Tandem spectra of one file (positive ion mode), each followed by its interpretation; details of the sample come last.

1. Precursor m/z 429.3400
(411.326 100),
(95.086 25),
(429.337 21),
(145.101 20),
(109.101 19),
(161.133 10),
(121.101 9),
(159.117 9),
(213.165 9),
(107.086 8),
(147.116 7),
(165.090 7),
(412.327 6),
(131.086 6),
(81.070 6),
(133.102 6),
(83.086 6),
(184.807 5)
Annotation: Fragments with one fitting formula: 161.133 C12H17+, 159.117 C12H15+, 147.116 C11H15+, 145.101 C11H13+, 133.102 C10H13+, 131.086 C10H11+, 121.101 C9H13+, 109.101 C8H13+, 107.086 C8H11+, 95.086 C7H11+, 83.086 C6H11+, 81.070 C6H9+. Formula: undetermined. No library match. Elutes at 360 s.

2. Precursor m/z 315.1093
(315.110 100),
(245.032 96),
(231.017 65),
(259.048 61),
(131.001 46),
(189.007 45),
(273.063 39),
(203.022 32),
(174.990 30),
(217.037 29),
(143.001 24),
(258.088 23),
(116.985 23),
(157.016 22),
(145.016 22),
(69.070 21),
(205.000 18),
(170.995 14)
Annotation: Losses from the precursor: C3H6 to 273.063, C4H8 to 259.048. Fragments with one fitting formula: 69.070 C5H9+. Formula: undetermined. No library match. Elutes at 425 s.

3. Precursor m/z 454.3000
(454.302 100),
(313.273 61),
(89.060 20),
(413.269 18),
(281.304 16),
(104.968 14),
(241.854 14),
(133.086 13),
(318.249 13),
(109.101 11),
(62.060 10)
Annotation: Fragments with one fitting formula: 133.086 C6H13O3+, 109.101 C8H13+, 89.060 C4H9O2+, 62.060 C2H8NO+. Often a marker: 133.086 (polyethylene glycol unit), 89.060 (polyethylene glycol unit); isomers are possible. Formula: undetermined. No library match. Elutes at 396 s.

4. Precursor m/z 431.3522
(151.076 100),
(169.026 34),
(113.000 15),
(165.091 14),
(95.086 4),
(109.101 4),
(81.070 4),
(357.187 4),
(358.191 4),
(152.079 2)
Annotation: Ion C28H47O3+, likely [M+H]+ of C28H46O3; structure open. Likely class: Prenol lipids. Elutes at 454 s.
Structure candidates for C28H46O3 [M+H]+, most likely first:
- Cc1c(O)cc2c(c1C)OC(C)(CCCC(C)CCCC(C)CCCC(C)C=O)CC2 (in silico) 0.08
- Cc1c(O)cc2c(c1C)OC(C)(CCCC(C)CCCC(C)CCCC(C)C)CC2=O 0.04
- Cc1c(O)cc2c(c1C)OC(C)(CCCC(C)CCCC(C)CCC1OC1(C)C)CC2 (in silico) 0.03
- none of these 0.85
Assigned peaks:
- 81.070 = C6H9+
- 95.086 = C7H11+
- 109.101 = C8H13+
- 151.076 = C9H11O2+
- 165.091 = C10H13O2+

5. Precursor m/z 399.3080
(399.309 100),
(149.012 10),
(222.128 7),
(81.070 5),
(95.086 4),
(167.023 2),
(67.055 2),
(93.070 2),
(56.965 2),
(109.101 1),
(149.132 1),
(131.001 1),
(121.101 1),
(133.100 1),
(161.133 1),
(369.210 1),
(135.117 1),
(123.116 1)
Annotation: Ion formula C21H44NaO5+; adduct and structure open. Another ion of the same compound would help confirm this. Elutes at 449 s.

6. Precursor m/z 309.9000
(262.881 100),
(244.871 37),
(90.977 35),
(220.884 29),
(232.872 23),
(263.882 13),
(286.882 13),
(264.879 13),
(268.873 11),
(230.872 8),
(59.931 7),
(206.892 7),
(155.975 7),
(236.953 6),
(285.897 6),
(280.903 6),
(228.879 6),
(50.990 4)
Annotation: Likely inorganic or metal-containing ion. Elutes at 710 s.

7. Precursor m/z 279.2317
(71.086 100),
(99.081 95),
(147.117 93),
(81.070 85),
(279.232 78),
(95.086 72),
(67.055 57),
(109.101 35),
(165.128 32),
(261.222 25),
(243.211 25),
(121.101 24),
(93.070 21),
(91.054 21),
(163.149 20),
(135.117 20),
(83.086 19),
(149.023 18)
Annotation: Ion formula C18H31O2+; adduct and structure open. Likely class: Fatty Acyls. Elutes at 464 s.
Assigned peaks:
- 67.055 = C5H7+
- 71.086 = C5H11+
- 81.070 = C6H9+ loss of C12H22O2
- 83.086 = C6H11+ loss of C12H20O2
- 91.054 = C7H7+ loss of C11H24O2
- 93.070 = C7H9+ loss of C11H22O2
- 95.086 = C7H11+ loss of C11H20O2
- 99.081 = C6H11O+ loss of C12H20O
- 109.101 = C8H13+ loss of C10H18O2
- 121.101 = C9H13+ loss of C9H18O2
- 135.117 = C10H15+ loss of C8H16O2
- 147.117 = C11H15+ loss of C7H16O2
- 163.149 = C12H19+ loss of C6H12O2
- 165.128 = C11H17O+ loss of C7H14O
- 243.211 = C18H27+ loss of 2 H2O
- 261.222 = C18H29O+ loss of H2O
- 279.232 = precursor

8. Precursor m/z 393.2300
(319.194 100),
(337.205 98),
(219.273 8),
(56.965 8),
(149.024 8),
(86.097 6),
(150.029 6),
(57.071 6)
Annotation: Fragments with one fitting formula: 86.097 C5H12N+. Formula candidates: C22H34ClN2O2+ 0.16. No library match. Elutes at 451 s.

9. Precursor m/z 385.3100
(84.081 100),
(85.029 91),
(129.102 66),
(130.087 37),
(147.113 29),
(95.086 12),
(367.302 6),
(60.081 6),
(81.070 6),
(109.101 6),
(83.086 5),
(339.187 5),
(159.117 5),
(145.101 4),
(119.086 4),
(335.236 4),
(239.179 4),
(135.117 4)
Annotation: Fragments with one fitting formula: 147.113 C6H15N2O2+, 130.087 C6H12NO2+, 129.102 C6H13N2O+, 109.101 C8H13+, 95.086 C7H11+, 85.029 C4H5O2+, 84.081 C5H10N+, 83.086 C6H11+, 81.070 C6H9+, 60.081 C3H10N+. Often a marker: 85.029 (the acylcarnitine marker), 84.081 (lysine or pipecolate immonium); isomers are possible. Formula: undetermined. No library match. Elutes at 352 s.

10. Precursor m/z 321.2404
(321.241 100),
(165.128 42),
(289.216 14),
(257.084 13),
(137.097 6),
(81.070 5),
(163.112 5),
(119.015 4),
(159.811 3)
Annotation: Ion formula probably C18H34NaO3+. Another ion of the same compound would help confirm this. Elutes at 424 s.
Assigned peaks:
- 81.070 = C6H9+
- 137.097 = C9H13O+ loss of C9H21NaO2
- 163.112 = C11H15O+ loss of C7H19NaO2
- 165.128 = C11H17O+ loss of C7H17NaO2
- 321.241 = precursor

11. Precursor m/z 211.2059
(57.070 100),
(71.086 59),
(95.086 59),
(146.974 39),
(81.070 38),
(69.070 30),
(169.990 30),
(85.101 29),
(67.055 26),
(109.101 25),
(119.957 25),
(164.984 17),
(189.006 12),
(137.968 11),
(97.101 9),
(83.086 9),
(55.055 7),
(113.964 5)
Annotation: Tentatively Myristic acid, CCCCCCCCCCCCCC(=O)O or a related isomer (C14H28O2, [M+H-H2O]+). Likely class: Fatty Acyls. Elutes at 414 s.
Structure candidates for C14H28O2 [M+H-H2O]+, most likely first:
- Myristic acid, CCCCCCCCCCCCCC(=O)O 0.65
- 2-hydroxytetradecan-5-one, CCCCCCCCCC(=O)CCC(C)O 0.08
- 1-hydroxytetradecan-4-one, CCCCCCCCCCC(=O)CCCO 0.05
- none of these 0.22
Assigned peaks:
- 55.055 = C4H7+ loss of C10H20O
- 57.070 = C4H9+ loss of C10H18O
- 67.055 = C5H7+ loss of C9H20O
- 69.070 = C5H9+ loss of C9H18O
- 71.086 = C5H11+ loss of C9H16O
- 81.070 = C6H9+ loss of C8H18O
- 83.086 = C6H11+ loss of C8H16O
- 85.101 = C6H13+ loss of C8H14O
- 95.086 = C7H11+ loss of C7H16O
- 97.101 = C7H13+ loss of C7H14O
- 109.101 = C8H13+ loss of C6H14O

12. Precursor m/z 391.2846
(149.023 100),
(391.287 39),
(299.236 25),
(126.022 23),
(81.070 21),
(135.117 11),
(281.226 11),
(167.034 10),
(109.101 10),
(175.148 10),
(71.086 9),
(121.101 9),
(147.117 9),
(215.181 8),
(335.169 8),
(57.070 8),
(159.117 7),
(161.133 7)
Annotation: Ion C24H39O4+, likely [M+H]+ of C24H38O4; structure open. Elutes at 430 s.
Structure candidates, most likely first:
- CC(=O)OC1CCC2(C)C(CCC3C2CCC2(C)C3CCC2(O)C=CCO)C1 as [M+H]+ 0.06
- Butaprost, CCCC1(C(O)CC=CC2C(O)CC(=O)C2CCCCCCC(=O)OC)CCC1 as [M+H-H2O]+ 0.05
- none of these 0.89
Assigned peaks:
- 57.070 = C4H9+
- 71.086 = C5H11+
- 81.070 = C6H9+
- 109.101 = C8H13+
- 121.101 = C9H13+
- 135.117 = C10H15+
- 147.117 = C11H15+
- 149.023 = C8H5O3+
- 159.117 = C12H15+
- 161.133 = C12H17+
- 167.034 = C8H7O4+
- 175.148 = C13H19+
- 281.226 = C21H29+ loss of C3H10O4
- 299.236 = C21H31O+ loss of C3H8O3
- 391.287 = precursor

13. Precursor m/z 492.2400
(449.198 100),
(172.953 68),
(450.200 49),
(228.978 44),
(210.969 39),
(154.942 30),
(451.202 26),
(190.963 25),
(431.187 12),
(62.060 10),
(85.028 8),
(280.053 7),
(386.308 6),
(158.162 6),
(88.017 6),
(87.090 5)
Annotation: Fragments with one fitting formula: 85.028 C4H5O2+, 62.060 C2H8NO+. Formula: undetermined. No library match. Elutes at 370 s.

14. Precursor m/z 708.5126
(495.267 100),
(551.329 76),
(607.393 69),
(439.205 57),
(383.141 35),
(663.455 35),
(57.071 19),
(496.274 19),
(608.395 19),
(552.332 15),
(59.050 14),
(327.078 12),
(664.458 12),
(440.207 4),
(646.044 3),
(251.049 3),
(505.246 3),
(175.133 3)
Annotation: Losses from the precursor: C2H7N to 663.455. Fragments with one fitting formula: 59.050 C3H7O+, 57.071 C4H9+. Formula: undetermined. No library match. Elutes at 633 s.

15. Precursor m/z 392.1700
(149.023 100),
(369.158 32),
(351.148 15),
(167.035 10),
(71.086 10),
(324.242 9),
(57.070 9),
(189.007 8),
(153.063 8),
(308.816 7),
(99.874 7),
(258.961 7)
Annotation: Ion formula probably C20H26NO7+. Elutes at 395 s.
Assigned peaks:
- 57.070 = C4H9+
- 71.086 = C5H11+
- 149.023 = C8H5O3+

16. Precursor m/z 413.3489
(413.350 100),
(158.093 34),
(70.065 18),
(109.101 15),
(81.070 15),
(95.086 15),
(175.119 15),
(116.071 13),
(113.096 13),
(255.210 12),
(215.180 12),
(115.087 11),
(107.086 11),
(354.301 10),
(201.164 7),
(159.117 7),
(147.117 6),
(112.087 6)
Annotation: [M+H]+ of C22H44N4O3; probably C16:0 N-Acyl Arginine, CCCCCCCCCCCCCCCC(=O)NC(CCCN=C(N)N)C(=O)O or a near isomer. Likely class: Carboxylic acids and derivatives. Elutes at 360 s.
Structure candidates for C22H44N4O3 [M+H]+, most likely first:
- C16:0 N-Acyl Arginine, CCCCCCCCCCCCCCCC(=O)NC(CCCN=C(N)N)C(=O)O 0.35
- none of these 0.65
Assigned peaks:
- 70.065 = C4H8N+
- 81.070 = C6H9+
- 95.086 = C7H11+
- 107.086 = C8H11+
- 109.101 = C8H13+
- 112.087 = C5H10N3+
- 113.096 = C7H13O+
- 115.087 = C5H11N2O+
- 116.071 = C5H10NO2+
- 147.117 = C11H15+
- 158.093 = C6H12N3O2+
- 159.117 = C12H15+
- 175.119 = C6H15N4O2+
- 201.164 = C15H21+
- 215.180 = C16H23+ loss of C6H22N4O3
- 255.210 = C19H27+ loss of C3H18N4O3
- 354.301 = C21H40NO3+ loss of CH5N3
- 413.350 = precursor

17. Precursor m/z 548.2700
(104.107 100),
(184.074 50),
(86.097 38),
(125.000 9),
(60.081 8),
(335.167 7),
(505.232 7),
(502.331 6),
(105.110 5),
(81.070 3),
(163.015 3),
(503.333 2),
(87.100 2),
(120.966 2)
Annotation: Fragments with one fitting formula: 104.107 C5H14NO+, 86.097 C5H12N+, 60.081 C3H10N+. Often a marker: 104.107 (choline); isomers are possible. Formula: undetermined. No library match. Elutes at 360 s.

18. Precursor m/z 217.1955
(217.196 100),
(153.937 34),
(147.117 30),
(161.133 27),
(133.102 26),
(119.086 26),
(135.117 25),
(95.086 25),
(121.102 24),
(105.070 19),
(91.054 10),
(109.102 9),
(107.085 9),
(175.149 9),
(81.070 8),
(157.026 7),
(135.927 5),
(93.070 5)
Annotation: Ion formula C16H25+; adduct and structure open. Elutes at 401 s.
Assigned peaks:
- 81.070 = C6H9+ loss of C10H16
- 91.054 = C7H7+ loss of C9H18
- 93.070 = C7H9+ loss of C9H16
- 95.086 = C7H11+ loss of C9H14
- 105.070 = C8H9+ loss of C8H16
- 107.085 = C8H11+ loss of C8H14
- 109.102 = C8H13+ loss of C8H12
- 119.086 = C9H11+ loss of C7H14
- 121.102 = C9H13+ loss of C7H12
- 133.102 = C10H13+ loss of C6H12
- 135.117 = C10H15+ loss of C6H10
- 147.117 = C11H15+ loss of C5H10
- 161.133 = C12H17+ loss of C4H8
- 175.149 = C13H19+ loss of C3H6
- 217.196 = precursor

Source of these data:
Source: Mus musculus
MS platform: Q Exactive
Preparation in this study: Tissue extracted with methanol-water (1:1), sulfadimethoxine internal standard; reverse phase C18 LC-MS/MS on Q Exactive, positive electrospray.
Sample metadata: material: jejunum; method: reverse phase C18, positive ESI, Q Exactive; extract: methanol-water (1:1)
Study: ABX 3D Mouse Plates 1-16
Tags: 3DMouse
